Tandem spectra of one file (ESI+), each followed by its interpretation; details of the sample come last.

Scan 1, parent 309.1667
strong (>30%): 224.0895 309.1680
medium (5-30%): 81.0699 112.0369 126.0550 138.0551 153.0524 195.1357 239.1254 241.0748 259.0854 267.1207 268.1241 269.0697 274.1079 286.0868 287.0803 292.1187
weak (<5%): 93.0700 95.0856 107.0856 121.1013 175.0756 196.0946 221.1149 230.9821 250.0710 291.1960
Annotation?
Neutral losses: C3H6 to 267.1207. Low-mass fragments fit 107.0856 C8H11+, 95.0856 C7H11+, 93.0700 C7H9+, 81.0699 C6H9+. No confident formula. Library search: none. RT 3.6 min.

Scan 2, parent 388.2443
strong (>30%): 97.1013 [C7H13+] 141.0911 [C8H13O2+] 213.0961 282.1703 [C15H24NO4+] 296.1458 335.1965 [C18H27N2O4+ loss of 2 H2O + NH3]
medium (5-30%): 55.0546 [C4H7+] 69.0700 [C5H9+] 95.0856 [C7H11+] 113.0962 [C7H13O+] 115.0867 [C5H11N2O+] 123.0805 [C8H11O+] 139.0516 140.0707 [C7H10NO2+] 141.0660 [C6H9N2O2+] 142.0863 [C7H12NO2+] 143.0814 [C6H11N2O2+] 161.0923 [C6H13N2O3+] 165.1276 [C11H17O+] 167.1432 [C11H19O+] 185.1173 [C10H17O3+] 204.0902 [C11H12N2O2+•] 238.1441 [C13H20NO3+] 257.1134 [C11H17N2O5+] 264.1598 [C15H22NO3+] 300.1807 [C15H26NO5+ loss of C3H8N2O] 353.2070 [C18H29N2O5+ loss of H2O + NH3] 371.2178 [C18H31N2O6+ loss of NH3]
Annotation?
Likely formula C18H30N2O6 ([M+NH4]+, ion C18H34N3O6+). RT 3.6 min.

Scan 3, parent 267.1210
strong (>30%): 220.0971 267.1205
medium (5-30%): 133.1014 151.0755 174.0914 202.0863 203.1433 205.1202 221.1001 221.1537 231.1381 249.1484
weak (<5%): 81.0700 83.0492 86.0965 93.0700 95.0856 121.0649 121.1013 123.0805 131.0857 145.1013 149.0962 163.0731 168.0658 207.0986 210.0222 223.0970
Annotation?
Best ion formula, uncertain: C12H20NaO5+. This ion alone may not settle the call. RT 3.6 min.

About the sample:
Species: Alternaria
MS platform: Q Exactive
Material: fungal culture extract
Method: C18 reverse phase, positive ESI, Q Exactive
Time: 3 weeks
Extract: ethyl acetate
Study: Chemical and Genetic Fungal Diversity
